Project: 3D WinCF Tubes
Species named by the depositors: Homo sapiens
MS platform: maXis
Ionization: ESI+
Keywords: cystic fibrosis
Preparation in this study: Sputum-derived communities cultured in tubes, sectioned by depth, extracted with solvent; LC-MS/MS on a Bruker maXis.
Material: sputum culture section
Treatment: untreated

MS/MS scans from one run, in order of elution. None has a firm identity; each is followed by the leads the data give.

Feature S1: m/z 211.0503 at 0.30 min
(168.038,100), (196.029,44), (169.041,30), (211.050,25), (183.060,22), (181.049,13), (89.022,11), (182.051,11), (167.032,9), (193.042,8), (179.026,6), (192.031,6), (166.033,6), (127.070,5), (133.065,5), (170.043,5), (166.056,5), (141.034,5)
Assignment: No confident match or formula.

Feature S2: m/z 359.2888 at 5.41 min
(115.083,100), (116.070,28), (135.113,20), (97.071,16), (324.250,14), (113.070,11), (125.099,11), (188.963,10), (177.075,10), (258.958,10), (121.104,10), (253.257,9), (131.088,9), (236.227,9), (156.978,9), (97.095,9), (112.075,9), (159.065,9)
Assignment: Best ion formula, uncertain: C19H39N2O4+.

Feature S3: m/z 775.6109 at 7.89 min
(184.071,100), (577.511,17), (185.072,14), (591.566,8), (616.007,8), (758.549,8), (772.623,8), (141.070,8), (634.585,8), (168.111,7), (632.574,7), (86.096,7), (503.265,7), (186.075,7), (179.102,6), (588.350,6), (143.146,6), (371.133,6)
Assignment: Small ions: 141.070 C11H9+, 86.096 C5H12N+.

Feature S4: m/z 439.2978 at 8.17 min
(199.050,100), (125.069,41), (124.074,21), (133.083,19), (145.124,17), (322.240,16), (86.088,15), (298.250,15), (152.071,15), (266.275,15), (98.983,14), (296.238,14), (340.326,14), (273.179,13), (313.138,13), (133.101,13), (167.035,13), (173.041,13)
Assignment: Small ions: 133.101 C10H13+.
